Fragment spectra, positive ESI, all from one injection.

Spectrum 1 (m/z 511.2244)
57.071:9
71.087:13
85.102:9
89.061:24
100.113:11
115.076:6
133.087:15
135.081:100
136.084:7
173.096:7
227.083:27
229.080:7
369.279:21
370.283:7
Ion C30H36ClO5+, likely [M+H]+ of C30H35ClO5; structure open. Estimated probability 0.75. It comes off at 15.1 min.
Peaks:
57.071 C4H9+
71.087 C5H11+
85.102 C6H13+
115.076 C6H11O2+
135.081 C9H11O+
173.096 C12H13O+
227.083 C12H16ClO2+

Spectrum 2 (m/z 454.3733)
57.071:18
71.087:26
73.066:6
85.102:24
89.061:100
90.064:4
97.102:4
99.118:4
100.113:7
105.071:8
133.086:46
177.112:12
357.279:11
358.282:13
[M+NH4]+ of C23H48O7; a weak lead is CCCCCCCCCCCOCCOCCOCCOCCOCCOCCO or something close to it. Likely class: Organooxygen compounds. Estimated probability 0.64. It comes off at 15.2 min.
Candidates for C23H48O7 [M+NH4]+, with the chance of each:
CCCCCCCCCCCOCCOCCOCCOCCOCCOCCO 64%
not listed 36%
Peaks:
57.071 C4H9+
71.087 C5H11+
73.066 C4H9O+
85.102 C6H13+
89.061 C4H9O2+
97.102 C7H13+
99.118 C7H15+
105.071 C8H9+
133.086 C6H13O3+
177.112 C8H17O4+

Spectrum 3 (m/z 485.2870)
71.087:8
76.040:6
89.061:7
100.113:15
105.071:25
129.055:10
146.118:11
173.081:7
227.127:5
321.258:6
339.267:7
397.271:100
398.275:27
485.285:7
Ion formula probably C27H42NaO6+. This ion alone may not settle the call. Estimated probability 0.78. It comes off at 15.0 min.
Peaks:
71.087 C5H11+
105.071 C8H9+
129.055 C6H9O3+
173.081 C8H13O4+
227.127 C12H19O4+
321.258 C24H33+
339.267 C22H36NaO+
397.271 C24H38NaO3+ loss of C3H4O3
485.285 precursor

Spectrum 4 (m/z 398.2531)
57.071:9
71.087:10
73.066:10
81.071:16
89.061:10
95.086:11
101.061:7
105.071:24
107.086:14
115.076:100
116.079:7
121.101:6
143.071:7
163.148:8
Ion formula probably C21H36NO6+. Estimated probability 0.72. It comes off at 15.3 min.
Peaks:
71.087 C5H11+
73.066 C4H9O+
81.071 C6H9+
95.086 C7H11+
101.061 C5H9O2+
105.071 C8H9+
107.086 C8H11+
115.076 C6H11O2+
121.101 C9H13+
163.148 C12H19+

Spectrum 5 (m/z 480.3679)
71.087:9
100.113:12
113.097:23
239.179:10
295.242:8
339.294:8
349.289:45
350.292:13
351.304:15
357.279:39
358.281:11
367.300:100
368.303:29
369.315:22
Ion C28H50NO5+, likely [M+NH4]+ of C28H46O5; structure open. Estimated probability 0.88. It comes off at 15.2 min.
Peaks:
71.087 C5H11+
113.097 C7H13O+
239.179 C18H23+
349.289 C26H37+
351.304 C26H39+
367.300 C26H39O+
369.315 C26H41O+

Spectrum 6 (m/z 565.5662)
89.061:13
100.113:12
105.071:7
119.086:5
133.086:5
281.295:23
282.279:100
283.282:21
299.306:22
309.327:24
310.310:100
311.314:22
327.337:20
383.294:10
[M+H]+ of C36H72N2O2; probably N-[2-(hexadecanoylamino)ethyl]octadecanamide, CCCCCCCCCCCCCCCCCC(=O)NCCNC(=O)CCCCCCCCCCCCCCC or a near isomer. Estimated probability 0.71. It comes off at 15.3 min.
Candidates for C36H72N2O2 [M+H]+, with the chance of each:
N-[2-(hexadecanoylamino)ethyl]octadecanamide, CCCCCCCCCCCCCCCCCC(=O)NCCNC(=O)CCCCCCCCCCCCCCC 71%
not listed 29%
Peaks:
100.113 C6H14N+
105.071 C8H9+
119.086 C9H11+
281.295 C18H37N2+
282.279 C18H36NO+
299.306 C18H39N2O+
309.327 C20H41N2+
310.310 C20H40NO+
327.337 C20H43N2O+

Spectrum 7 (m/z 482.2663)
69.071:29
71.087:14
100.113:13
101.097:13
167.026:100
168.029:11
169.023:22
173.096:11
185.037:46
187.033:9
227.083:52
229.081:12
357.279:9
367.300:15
Ion C26H41ClNO5+, likely [M+NH4]+ of C26H37ClO5; structure open. Estimated probability 0.86. It comes off at 15.3 min.
Peaks:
69.071 C5H9+
71.087 C5H11+
101.097 C6H13O+
167.026 C9H8ClO+
173.096 C12H13O+
185.037 C9H10ClO2+
227.083 C12H16ClO2+
357.279 C24H37O2+

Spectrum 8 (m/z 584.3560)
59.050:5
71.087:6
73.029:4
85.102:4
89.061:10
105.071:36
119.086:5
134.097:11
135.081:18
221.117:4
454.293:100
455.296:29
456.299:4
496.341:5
Ion C32H51NNaO7+, likely [M+Na]+ of C32H51NO7; structure open. This ion alone may not settle the call. Estimated probability 0.79. It comes off at 15.1 min.
Peaks:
59.050 C3H7O+
71.087 C5H11+
73.029 C3H5O2+
105.071 C8H9+
119.086 C9H11+
134.097 C9H12N+
135.081 C9H11O+
454.293 C26H41NNaO4+
496.341 C29H47NNaO4+ loss of C3H4O3

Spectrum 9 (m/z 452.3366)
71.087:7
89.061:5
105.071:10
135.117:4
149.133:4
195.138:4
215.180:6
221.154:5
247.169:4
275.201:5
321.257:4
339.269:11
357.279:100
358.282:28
[M+NH4]+ of C26H42O5; a weak lead is CC(=O)OC1CCC2(C)C(CCC3C2CC(O)C2(C)C(C(C)CCC(=O)O)CCC32)C1 or something close to it. Likely class: Steroids and steroid derivatives. Estimated probability 0.51. It comes off at 15.1 min.
Candidates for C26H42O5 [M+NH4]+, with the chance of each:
CC(=O)OC1CC2CC(O)CCC2(C)C2CCC3(C)C(C(C)CCC(=O)O)CCC3C12 11%
CC(=O)OC1CCC2(C)C(CCC3C2CC(O)C2(C)C(C(C)CCC(=O)O)CCC32)C1 10%
CC(=O)OC1CCC2(C)C(C1)CC(O)C1C2CCC2(C)C(C(C)CCC(=O)O)CCC12 9%
CC(=O)OC1CC2C(CCC3CC(O)CCC32C)C2CCC(C(C)CCC(=O)O)C12C 5%
not listed 65%
Peaks:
71.087 C5H11+
105.071 C8H9+
135.117 C10H15+
195.138 C12H19O2+
215.180 C16H23+
221.154 C14H21O2+
275.201 C18H27O2+
321.257 C24H33+
339.269 C24H35O+
357.279 C24H37O2+ loss of C2H9NO3

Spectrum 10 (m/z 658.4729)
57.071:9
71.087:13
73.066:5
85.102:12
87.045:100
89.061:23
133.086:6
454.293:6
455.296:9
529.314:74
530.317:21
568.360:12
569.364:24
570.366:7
Ion formula probably C32H68NO12+. This spectrum alone may not be enough to confirm it. Estimated probability 0.73. It comes off at 15.3 min.
Peaks:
57.071 C4H9+
71.087 C5H11+
73.066 C4H9O+
85.102 C6H13+
87.045 C4H7O2+
89.061 C4H9O2+
133.086 C6H13O3+

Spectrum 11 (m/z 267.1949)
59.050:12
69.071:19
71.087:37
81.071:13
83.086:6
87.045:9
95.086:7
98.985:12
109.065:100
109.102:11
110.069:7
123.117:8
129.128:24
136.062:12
Ion C16H27O3+, likely [M+H]+ of C16H26O3; structure open. Estimated probability 0.76. It comes off at 15.0 min.
Peaks:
59.050 C3H7O+
69.071 C5H9+
71.087 C5H11+
81.071 C6H9+
83.086 C6H11+
87.045 C4H7O2+
95.086 C7H11+
109.065 C7H9O+
109.102 C8H13+
123.117 C9H15+
129.128 C8H17O+

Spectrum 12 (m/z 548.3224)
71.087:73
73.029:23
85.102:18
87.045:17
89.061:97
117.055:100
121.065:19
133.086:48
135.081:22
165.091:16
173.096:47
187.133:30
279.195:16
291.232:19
Fragments with one fitting formula: 135.081 C9H11O+, 133.086 C6H13O3+, 121.065 C8H9O+, 117.055 C5H9O3+, 89.061 C4H9O2+, 87.045 C4H7O2+, 85.102 C6H13+, 73.029 C3H5O2+. It comes off at 15.2 min.

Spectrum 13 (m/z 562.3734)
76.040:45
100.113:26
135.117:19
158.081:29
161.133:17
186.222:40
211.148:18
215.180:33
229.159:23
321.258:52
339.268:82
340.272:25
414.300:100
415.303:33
Ion C32H52NO7+, likely [M+H]+ of C32H51NO7; structure open. Likely class: Steroids and steroid derivatives. Estimated probability 0.86. It comes off at 15.1 min.
Peaks:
76.040 C2H6NO2+
100.113 C6H14N+
135.117 C10H15+
158.081 C7H12NO3+
161.133 C12H17+
186.222 C12H28N+
211.148 C16H19+
215.180 C16H23+
229.159 C16H21O+
321.258 C24H33+
339.268 C24H35O+
414.300 C26H40NO3+

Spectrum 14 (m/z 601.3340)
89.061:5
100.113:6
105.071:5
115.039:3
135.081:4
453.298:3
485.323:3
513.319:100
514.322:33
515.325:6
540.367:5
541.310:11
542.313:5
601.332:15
Fragments with one fitting formula: 105.071 C8H9+, 100.113 C6H14N+. It comes off at 15.3 min.

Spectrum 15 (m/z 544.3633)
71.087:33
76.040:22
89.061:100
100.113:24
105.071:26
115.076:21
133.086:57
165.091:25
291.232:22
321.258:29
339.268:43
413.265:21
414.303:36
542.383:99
Ion C32H50NO6+, likely [M+H]+ of C32H49NO6; structure open. Estimated probability 0.71. It comes off at 15.1 min.
Peaks:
71.087 C5H11+
76.040 C2H6NO2+
100.113 C6H14N+
105.071 C8H9+
115.076 C6H11O2+
165.091 C10H13O2+
291.232 C19H31O2+
321.258 C24H33+
339.268 C24H35O+
414.303 C26H40NO3+

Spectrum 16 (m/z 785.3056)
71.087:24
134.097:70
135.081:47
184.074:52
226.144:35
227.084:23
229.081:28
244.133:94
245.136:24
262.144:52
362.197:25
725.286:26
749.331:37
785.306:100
Losses from the precursor: HCl to 749.331, C2H4O2 to 725.286. Fragments with one fitting formula: 135.081 C9H11O+, 134.097 C9H12N+. It comes off at 15.3 min.

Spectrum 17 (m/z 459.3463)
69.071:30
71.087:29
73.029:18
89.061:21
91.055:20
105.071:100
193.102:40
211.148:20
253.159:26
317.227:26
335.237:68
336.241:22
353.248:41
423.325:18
Ion formula probably C29H47O4+. This ion alone may not settle the call. Estimated probability 0.74. It comes off at 15.0 min.
Peaks:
69.071 C5H9+
71.087 C5H11+
73.029 C3H5O2+
91.055 C7H7+
105.071 C8H9+
193.102 C15H13+
211.148 C16H19+
423.325 C29H43O2+ loss of 2 H2O

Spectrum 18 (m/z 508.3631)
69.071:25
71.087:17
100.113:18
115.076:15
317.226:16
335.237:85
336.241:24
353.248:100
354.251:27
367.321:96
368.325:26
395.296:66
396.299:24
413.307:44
Ion C29H50NO6+, likely [M+NH4]+ of C29H46O6; structure open. Estimated probability 0.70. It comes off at 15.2 min.
Peaks:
69.071 C5H9+
71.087 C5H11+
115.076 C6H11O2+
367.321 C23H43O3+
395.296 C27H39O2+
413.307 C27H41O3+ loss of C2H9NO3

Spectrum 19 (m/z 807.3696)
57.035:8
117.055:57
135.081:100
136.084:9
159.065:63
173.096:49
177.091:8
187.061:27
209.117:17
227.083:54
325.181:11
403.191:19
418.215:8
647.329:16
Fragments with one fitting formula: 135.081 C9H11O+, 117.055 C5H9O3+. It comes off at 15.1 min.

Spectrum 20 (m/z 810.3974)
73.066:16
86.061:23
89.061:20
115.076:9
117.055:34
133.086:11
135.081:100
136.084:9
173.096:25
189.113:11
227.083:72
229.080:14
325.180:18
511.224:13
Fragments with one fitting formula: 135.081 C9H11O+, 133.086 C6H13O3+, 117.055 C5H9O3+, 115.076 C6H11O2+, 89.061 C4H9O2+, 86.061 C4H8NO+, 73.066 C4H9O+. It comes off at 15.0 min.

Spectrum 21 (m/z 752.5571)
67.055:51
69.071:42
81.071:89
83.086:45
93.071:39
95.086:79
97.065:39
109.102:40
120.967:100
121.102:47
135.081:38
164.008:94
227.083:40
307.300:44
Ion formula probably C43H79NO7P+. This scan alone may not settle the call. Estimated probability 0.80. It comes off at 15.0 min.
Peaks:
67.055 C5H7+
69.071 C5H9+
81.071 C6H9+
83.086 C6H11+
93.071 C7H9+
95.086 C7H11+
97.065 C6H9O+
109.102 C8H13+
121.102 C9H13+
135.081 C9H11O+
227.083 C11H16O3P+
307.300 C21H39O+

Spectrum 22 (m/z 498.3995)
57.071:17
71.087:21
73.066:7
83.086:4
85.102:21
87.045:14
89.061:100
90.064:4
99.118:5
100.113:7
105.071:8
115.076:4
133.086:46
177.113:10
[M+NH4]+ of C25H52O8; a weak lead is CCCCCCCCCCCOCCOCCOCCOCCOCCOCCOCCO or something close to it. Likely class: Organooxygen compounds. Estimated probability 0.67. It comes off at 15.1 min.
Candidates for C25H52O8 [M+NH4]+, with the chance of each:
CCCCCCCCCCCOCCOCCOCCOCCOCCOCCOCCO 67%
not listed 33%
Peaks:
57.071 C4H9+
71.087 C5H11+
73.066 C4H9O+
83.086 C6H11+
85.102 C6H13+
87.045 C4H7O2+
89.061 C4H9O2+
99.118 C7H15+
105.071 C8H9+
133.086 C6H13O3+
177.113 C8H17O4+

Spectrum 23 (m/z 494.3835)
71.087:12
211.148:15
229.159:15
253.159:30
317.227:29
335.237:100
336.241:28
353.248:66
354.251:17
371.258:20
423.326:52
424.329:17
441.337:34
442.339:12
Composition C29H52NO5+; not identified further. Some main peaks are unassigned, so the spectrum may be mixed. It comes off at 15.0 min.

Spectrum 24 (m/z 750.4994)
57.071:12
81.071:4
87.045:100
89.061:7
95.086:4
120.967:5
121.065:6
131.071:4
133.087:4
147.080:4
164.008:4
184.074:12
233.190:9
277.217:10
[M+NH4]+ of C38H68O13; a weak lead is CCCCCCCCc1ccc(OCCOCCOCCOCCOCCOCCOCCOCCOCCOCCOCCOC(C)=O)cc1 or something close to it. Estimated probability 0.52. It comes off at 15.1 min.
Candidates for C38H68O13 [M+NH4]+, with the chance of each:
CCCCCCCCc1ccc(OCCOCCOCCOCCOCCOCCOCCOCCOCCOCCOCCOC(C)=O)cc1 29%
not listed 71%
Peaks:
57.071 C4H9+
87.045 C4H7O2+
89.061 C4H9O2+
121.065 C8H9O+
147.080 C10H11O+
184.074 C9H12O4+•
233.190 C16H25O+
277.217 C18H29O2+

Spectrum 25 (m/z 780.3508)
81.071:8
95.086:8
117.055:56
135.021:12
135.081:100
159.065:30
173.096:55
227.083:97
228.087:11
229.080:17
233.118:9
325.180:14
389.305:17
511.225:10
Fragments with one fitting formula: 135.081 C9H11O+, 117.055 C5H9O3+, 95.086 C7H11+, 81.071 C6H9+. It comes off at 15.3 min.

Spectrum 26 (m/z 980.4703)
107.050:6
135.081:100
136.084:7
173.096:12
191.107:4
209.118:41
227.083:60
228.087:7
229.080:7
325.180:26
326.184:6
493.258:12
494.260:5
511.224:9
Fragments with one fitting formula: 135.081 C9H11O+, 107.050 C7H7O+. It comes off at 15.1 min.

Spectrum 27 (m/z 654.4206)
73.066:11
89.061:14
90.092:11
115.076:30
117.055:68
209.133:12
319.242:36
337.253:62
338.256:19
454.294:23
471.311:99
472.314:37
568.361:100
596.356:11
Fragments with one fitting formula: 117.055 C5H9O3+, 115.076 C6H11O2+, 90.092 C4H12NO+, 89.061 C4H9O2+. It comes off at 15.2 min.

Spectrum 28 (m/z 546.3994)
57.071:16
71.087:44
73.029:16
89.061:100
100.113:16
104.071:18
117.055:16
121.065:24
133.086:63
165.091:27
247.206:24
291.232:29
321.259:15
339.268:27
[M+NH4]+ of C29H52O8; best candidate, uncertain: CCCCCCCCCc1ccc(OCCOCCOCCOCCOCCOCCOCCO)cc1. Estimated probability 0.64. It comes off at 15.1 min.
Candidates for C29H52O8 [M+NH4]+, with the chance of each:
CCCCCCCCCc1ccc(OCCOCCOCCOCCOCCOCCOCCO)cc1 64%
CC(C)CCCCCCc1ccc(OCCOCCOCCOCCOCCOCCOCCO)cc1 4%
not listed 32%
Peaks:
71.087 C5H11+
73.029 C3H5O2+
117.055 C5H9O3+
121.065 C8H9O+
165.091 C10H13O2+
247.206 C17H27O+
291.232 C19H31O2+

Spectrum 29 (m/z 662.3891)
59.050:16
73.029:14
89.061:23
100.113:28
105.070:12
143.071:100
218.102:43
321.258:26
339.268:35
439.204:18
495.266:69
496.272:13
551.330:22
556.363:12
Fragments with one fitting formula: 105.070 C8H9+, 100.113 C6H14N+, 89.061 C4H9O2+, 73.029 C3H5O2+. It comes off at 15.1 min.

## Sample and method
Sample origin: Fusarium fujikuroi
MS platform: Q Exactive
This injection: medium: high-nitrogen ICI medium (60 mM NH4NO3); treatment: unconditioned medium control; material: culture extract
Dataset: Fusarium
Repository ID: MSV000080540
